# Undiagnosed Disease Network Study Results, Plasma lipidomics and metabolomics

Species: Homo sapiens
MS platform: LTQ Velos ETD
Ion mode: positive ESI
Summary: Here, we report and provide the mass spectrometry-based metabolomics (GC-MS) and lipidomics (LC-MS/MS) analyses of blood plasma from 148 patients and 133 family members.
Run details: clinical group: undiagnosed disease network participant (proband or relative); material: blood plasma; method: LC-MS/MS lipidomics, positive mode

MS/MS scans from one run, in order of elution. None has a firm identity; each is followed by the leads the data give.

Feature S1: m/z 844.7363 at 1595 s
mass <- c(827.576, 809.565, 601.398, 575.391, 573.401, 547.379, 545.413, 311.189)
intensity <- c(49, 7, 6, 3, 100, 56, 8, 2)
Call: Best ion formula, uncertain: C53H98NO6+. This scan alone may not settle the call. Much of the strong signal is not assigned to this ion.

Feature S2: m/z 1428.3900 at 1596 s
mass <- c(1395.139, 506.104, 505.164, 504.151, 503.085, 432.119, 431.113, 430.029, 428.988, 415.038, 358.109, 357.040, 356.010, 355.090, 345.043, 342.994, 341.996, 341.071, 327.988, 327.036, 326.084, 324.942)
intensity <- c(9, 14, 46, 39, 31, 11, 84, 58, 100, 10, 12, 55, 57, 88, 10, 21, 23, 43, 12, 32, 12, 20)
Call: Likely siloxane background ion. This scan alone may not settle the call. Estimated probability 0.92.

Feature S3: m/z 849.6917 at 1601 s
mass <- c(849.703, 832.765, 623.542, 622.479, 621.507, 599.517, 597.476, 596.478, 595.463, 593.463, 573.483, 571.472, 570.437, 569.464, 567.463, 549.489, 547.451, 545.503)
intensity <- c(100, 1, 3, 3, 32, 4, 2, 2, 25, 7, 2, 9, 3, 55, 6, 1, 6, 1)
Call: The ion is C53H94NaO6+. This scan alone may not settle the call.

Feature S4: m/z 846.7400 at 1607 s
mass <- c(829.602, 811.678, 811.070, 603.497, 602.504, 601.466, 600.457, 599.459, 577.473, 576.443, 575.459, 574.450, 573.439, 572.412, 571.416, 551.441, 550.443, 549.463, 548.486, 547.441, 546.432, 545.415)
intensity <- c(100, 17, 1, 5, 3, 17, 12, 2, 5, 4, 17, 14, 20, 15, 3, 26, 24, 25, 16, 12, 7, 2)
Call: Best ion formula, uncertain: C53H98NO6+. What was isolated is the M+2 isotope of that ion.

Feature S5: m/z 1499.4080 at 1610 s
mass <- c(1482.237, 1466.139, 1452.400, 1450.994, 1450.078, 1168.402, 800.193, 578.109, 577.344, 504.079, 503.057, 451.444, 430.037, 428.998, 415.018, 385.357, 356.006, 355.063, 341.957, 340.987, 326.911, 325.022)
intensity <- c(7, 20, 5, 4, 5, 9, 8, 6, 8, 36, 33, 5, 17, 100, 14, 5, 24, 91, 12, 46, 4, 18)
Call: Likely siloxane background ion. This scan alone may not settle the call. Estimated probability 0.93.

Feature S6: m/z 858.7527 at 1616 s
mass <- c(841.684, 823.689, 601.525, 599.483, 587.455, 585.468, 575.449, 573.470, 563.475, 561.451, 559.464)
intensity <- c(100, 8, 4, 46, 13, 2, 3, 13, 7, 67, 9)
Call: The ion is C54H100NO6+. This scan alone may not settle the call. Much of the strong signal is not assigned to this ion.

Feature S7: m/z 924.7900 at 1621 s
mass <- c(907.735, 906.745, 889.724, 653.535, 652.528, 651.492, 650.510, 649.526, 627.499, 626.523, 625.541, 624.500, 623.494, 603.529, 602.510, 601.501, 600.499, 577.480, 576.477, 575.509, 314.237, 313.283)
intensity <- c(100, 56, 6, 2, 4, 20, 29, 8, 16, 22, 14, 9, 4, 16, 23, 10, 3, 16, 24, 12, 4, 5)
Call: Best ion formula, uncertain: C59H104NO6+. What was isolated is the M+2 isotope of that ion.

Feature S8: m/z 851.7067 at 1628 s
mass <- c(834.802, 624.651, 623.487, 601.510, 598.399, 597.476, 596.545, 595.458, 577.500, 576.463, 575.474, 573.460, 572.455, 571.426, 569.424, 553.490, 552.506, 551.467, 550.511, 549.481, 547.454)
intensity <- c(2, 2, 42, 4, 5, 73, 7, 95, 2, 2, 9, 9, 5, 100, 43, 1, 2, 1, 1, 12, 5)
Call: Best ion formula, uncertain: C53H96NaO6+. This scan alone may not settle the call. Much of the strong signal is not assigned to this ion.

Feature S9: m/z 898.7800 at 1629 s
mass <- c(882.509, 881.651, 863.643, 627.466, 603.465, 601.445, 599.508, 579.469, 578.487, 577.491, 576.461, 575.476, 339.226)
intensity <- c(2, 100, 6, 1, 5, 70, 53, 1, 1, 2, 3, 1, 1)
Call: Best ion formula, uncertain: C57H104NO6+.

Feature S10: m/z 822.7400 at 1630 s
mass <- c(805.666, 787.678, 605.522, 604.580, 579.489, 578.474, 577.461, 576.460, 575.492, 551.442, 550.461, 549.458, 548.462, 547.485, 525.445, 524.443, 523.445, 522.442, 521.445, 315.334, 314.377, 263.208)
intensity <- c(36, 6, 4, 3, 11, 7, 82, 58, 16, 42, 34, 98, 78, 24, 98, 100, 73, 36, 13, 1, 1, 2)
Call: Best ion formula, uncertain: C51H98NO6+. What was isolated is the M+2 isotope of that ion.

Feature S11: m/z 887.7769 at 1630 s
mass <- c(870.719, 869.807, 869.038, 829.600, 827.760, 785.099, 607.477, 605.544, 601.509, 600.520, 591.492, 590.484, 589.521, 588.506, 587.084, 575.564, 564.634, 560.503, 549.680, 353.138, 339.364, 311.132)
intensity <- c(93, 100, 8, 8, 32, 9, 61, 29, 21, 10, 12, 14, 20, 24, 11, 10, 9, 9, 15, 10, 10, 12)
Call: Best ion formula, uncertain: C55H103N2O6+. This ion alone may not settle the call.

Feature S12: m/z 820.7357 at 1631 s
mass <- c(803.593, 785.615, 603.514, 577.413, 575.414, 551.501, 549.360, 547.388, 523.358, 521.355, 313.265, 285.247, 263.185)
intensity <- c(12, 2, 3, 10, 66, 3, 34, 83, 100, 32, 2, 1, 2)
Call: Best ion formula, uncertain: C51H98NO6+. Much of the strong signal is not assigned to this ion.

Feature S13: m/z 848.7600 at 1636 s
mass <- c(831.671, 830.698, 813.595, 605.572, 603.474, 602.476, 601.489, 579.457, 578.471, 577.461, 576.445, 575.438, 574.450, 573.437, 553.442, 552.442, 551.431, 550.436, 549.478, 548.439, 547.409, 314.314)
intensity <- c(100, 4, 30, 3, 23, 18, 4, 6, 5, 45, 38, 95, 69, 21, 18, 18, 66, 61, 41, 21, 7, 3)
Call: Best ion formula, uncertain: C53H100NO6+. What was isolated is the M+2 isotope of that ion.

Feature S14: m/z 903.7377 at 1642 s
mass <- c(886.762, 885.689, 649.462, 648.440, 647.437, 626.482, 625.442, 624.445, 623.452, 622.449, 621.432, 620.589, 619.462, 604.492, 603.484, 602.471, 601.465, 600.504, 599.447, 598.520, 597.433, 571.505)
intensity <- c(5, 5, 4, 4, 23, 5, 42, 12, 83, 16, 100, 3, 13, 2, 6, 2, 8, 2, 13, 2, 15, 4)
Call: The ion is C57H100NaO6+. This scan alone may not settle the call.

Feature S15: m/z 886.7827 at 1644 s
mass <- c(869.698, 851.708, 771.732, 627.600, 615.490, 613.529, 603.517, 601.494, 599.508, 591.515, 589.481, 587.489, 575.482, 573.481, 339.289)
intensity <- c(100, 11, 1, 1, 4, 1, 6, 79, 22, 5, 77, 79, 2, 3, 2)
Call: Best ion formula, uncertain: C56H104NO6+. Much of the strong signal is not assigned to this ion.

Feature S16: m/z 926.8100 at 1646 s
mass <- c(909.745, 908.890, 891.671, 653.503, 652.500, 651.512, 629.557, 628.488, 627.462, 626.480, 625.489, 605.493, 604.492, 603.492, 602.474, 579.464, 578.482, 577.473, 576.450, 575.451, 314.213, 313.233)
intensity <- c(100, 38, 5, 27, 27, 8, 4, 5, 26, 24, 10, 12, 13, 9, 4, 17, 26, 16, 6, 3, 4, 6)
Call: Best ion formula, uncertain: C59H108NO6+. This scan alone may not settle the call. Much of the strong signal is not assigned to this ion.

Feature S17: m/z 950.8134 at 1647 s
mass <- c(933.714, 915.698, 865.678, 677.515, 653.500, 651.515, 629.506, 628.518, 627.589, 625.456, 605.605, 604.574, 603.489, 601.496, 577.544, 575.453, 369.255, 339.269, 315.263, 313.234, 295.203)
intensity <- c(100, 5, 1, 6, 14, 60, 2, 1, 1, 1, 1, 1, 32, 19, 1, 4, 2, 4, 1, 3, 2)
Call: Best ion formula, uncertain: C61H108NO6+. Much of the strong signal is not assigned to this ion.

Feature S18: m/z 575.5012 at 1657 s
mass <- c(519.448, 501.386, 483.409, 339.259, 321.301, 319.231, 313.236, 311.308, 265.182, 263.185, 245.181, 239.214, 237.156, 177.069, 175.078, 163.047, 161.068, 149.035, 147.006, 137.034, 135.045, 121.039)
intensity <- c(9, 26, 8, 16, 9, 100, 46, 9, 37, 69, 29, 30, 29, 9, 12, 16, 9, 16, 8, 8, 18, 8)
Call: The ion is C37H67O4+. This scan alone may not settle the call. Much of the strong signal is not assigned to this ion.

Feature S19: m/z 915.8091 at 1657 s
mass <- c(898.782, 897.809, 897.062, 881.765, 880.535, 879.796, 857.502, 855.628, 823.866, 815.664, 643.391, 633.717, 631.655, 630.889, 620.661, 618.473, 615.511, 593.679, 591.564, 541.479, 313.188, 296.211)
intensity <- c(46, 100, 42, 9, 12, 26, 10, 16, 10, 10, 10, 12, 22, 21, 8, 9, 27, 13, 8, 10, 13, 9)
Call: Best ion formula, uncertain: C57H107N2O6+. This ion alone may not settle the call.

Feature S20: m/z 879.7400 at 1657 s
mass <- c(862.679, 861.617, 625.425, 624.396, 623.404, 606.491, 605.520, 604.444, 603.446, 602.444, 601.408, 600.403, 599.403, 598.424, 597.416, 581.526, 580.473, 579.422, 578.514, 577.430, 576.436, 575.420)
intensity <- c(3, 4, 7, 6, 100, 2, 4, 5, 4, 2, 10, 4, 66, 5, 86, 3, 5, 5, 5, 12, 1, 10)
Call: The ion is C55H100NaO6+. This scan alone may not settle the call.

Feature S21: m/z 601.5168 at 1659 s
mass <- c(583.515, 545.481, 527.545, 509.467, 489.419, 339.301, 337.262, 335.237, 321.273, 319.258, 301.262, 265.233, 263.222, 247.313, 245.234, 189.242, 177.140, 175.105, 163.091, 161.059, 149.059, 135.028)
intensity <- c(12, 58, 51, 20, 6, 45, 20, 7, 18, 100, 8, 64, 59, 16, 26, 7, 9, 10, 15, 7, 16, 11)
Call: Best ion formula, uncertain: C39H69O4+. This scan alone may not settle the call. Much of the strong signal is not assigned to this ion.

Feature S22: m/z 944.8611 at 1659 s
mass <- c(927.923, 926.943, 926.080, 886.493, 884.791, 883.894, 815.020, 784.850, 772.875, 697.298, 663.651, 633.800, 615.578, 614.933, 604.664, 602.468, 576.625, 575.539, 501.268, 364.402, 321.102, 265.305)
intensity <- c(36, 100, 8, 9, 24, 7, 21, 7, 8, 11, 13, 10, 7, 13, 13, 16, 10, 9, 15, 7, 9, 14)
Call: Best ion formula, uncertain: C60H114NO6+.
